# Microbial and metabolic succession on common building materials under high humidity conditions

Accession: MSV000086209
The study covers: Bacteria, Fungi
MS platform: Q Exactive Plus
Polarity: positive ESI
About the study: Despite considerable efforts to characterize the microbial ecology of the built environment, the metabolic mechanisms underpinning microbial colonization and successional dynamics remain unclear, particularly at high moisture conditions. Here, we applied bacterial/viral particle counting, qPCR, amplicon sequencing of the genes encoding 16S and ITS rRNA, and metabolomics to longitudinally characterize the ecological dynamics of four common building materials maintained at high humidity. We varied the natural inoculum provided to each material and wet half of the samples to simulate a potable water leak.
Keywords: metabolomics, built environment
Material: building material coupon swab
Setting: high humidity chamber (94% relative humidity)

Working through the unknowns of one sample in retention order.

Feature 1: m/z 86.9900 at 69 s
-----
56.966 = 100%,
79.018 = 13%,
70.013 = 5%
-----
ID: Reads as inorganic or metal-containing ion. Estimated probability 0.80.

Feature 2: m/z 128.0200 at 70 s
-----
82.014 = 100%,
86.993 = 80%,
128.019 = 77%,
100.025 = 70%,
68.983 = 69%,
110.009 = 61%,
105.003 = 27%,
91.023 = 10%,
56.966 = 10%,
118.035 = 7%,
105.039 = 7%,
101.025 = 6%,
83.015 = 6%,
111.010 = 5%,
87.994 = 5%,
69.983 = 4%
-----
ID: Reads as magnesium adduct ion (MgC3H6NO3+). Estimated probability 0.56.

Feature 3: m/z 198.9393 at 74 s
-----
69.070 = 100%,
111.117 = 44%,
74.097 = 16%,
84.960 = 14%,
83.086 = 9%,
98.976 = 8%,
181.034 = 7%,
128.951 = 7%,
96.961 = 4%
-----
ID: Unassigned.

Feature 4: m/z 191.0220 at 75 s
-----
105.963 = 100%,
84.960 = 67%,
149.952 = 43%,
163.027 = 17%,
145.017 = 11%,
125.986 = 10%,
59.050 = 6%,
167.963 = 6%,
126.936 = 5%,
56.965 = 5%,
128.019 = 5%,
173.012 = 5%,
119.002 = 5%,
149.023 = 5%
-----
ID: Reads as calcium adduct ion (CaC5H11O5+). Estimated probability 0.63.

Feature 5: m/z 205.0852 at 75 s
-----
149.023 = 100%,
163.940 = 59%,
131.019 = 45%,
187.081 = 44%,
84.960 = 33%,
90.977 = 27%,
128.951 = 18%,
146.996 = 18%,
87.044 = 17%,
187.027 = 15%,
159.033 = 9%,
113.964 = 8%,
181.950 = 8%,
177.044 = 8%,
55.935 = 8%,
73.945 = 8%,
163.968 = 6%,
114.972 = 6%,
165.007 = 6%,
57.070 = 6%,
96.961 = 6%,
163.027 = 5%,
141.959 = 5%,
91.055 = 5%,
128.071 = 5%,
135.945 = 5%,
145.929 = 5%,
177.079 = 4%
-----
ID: Best ion formula, uncertain: C12H13O3+. Much of the strong signal is not assigned to this ion.

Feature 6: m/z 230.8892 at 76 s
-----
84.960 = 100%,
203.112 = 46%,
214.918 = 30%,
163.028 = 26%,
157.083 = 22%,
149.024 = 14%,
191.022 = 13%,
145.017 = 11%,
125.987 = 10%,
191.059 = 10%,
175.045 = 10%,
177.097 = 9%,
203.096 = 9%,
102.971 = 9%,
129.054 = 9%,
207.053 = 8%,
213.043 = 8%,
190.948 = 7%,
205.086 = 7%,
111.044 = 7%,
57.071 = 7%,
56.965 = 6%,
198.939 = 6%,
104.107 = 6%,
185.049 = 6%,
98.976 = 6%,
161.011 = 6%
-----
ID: Best ion formula, uncertain: C4HBrNaO5+. Much of the strong signal is not assigned to this ion.

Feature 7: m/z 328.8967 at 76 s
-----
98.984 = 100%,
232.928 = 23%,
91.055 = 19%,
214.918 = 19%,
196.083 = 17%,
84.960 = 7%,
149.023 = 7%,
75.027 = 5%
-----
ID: Reads as inorganic or metal-containing ion. Estimated probability 0.80.

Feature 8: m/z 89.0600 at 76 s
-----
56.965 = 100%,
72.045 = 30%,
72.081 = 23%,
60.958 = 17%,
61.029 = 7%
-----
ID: The ion is C4H9O2+. This scan alone may not settle the call. Much of the strong signal is not assigned to this ion.

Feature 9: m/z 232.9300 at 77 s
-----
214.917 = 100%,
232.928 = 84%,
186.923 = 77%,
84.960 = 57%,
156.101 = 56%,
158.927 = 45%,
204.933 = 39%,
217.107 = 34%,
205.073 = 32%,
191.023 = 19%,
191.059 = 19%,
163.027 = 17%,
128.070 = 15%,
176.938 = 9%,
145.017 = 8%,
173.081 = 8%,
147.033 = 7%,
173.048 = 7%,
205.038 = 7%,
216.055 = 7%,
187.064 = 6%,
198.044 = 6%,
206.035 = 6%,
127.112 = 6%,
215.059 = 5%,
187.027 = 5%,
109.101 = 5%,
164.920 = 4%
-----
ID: Reads as inorganic or metal-containing ion. Estimated probability 0.80.

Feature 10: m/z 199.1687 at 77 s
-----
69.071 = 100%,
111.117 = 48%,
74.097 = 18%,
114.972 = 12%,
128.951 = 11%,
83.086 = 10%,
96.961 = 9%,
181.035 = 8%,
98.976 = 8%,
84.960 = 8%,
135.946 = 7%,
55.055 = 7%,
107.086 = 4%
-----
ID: Likely formula C12H22O2 ([M+H]+, ion C12H23O2+). Estimated probability 0.88.
Peak assignments: 111.117 C8H15+ loss of C4H8O2; 107.086 C8H11+ loss of C4H12O2; 83.086 C6H11+; 69.071 C5H9+; 55.055 C4H7+

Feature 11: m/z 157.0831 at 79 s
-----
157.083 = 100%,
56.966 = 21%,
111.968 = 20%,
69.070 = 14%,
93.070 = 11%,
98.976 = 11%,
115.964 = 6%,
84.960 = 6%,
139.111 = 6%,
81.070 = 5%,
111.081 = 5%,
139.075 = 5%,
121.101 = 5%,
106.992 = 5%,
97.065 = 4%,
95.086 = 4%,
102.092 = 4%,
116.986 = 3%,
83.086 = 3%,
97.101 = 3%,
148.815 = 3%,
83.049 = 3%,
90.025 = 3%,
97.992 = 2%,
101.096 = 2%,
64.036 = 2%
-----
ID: Best ion formula, uncertain: C6H14NaO3+.

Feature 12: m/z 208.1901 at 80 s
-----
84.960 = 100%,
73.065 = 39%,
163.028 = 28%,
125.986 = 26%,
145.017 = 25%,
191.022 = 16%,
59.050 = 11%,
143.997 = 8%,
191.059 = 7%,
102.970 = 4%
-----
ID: Best ion formula, uncertain: C10H26NO3+. This scan alone may not settle the call. Much of the strong signal is not assigned to this ion.

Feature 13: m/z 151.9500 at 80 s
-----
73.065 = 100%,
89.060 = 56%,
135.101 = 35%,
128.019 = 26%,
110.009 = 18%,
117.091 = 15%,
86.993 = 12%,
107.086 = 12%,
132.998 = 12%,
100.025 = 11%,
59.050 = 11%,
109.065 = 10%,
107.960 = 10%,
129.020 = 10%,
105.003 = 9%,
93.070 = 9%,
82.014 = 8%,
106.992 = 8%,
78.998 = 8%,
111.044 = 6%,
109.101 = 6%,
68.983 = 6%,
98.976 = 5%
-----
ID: Precursor loses CO2 to 107.960.

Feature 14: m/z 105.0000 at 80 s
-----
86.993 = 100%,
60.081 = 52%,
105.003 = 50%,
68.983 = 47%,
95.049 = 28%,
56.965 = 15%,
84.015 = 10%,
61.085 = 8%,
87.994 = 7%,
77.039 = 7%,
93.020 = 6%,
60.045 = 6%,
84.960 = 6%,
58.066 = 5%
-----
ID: Not annotated.

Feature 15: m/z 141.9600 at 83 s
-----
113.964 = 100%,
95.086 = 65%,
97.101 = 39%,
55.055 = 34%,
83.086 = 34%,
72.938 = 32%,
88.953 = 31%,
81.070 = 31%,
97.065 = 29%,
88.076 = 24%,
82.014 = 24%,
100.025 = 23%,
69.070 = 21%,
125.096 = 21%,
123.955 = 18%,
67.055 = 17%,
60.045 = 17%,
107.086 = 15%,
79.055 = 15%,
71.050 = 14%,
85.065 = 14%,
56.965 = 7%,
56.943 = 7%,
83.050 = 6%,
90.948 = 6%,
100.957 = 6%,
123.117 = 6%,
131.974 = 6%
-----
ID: Unknown.

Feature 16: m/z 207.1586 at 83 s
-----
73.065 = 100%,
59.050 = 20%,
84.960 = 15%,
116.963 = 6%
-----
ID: Likely formula C10H22O4 ([M+H]+, ion C10H23O4+). This scan alone may not settle the call. Estimated probability 0.91.
Structure candidates for C10H22O4 [M+H]+, most likely first: COCC(C)OCC(C)OCC(C)O 0.31; 2-[2-(2-methoxypropoxy)propoxy]propan-1-ol, COC(C)COC(C)COC(C)CO 0.04; 1-[2-(2-methoxypropoxy)propoxy]propan-2-ol, COC(C)COC(C)COCC(C)O 0.03; something else 0.62
Peak assignments: 73.065 C4H9O+; 59.050 C3H7O+

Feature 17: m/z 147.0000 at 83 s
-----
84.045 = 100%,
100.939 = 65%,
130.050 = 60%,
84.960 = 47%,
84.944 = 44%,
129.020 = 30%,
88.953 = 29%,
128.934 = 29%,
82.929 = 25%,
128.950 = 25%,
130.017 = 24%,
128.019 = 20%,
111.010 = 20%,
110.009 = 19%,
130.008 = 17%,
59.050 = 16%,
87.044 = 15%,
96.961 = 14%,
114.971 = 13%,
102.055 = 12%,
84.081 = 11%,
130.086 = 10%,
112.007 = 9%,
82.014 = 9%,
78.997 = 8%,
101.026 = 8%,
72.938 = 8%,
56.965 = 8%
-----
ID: No confident match or formula.

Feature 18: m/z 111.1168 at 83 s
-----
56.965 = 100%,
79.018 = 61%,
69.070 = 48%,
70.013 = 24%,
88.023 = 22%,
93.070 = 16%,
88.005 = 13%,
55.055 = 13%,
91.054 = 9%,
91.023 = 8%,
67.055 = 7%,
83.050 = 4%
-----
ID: Best ion formula, uncertain: C8H15+. This scan alone may not settle the call. Much of the strong signal is not assigned to this ion.

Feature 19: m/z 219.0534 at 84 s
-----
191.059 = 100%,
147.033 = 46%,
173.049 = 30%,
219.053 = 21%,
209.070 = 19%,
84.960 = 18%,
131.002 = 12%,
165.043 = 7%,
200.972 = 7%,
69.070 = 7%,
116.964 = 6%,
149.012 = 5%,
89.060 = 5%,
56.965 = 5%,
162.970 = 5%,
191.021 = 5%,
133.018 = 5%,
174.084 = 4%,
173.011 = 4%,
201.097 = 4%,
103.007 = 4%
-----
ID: Reads as calcium adduct ion (CaC7H15O5+). Estimated probability 0.72.
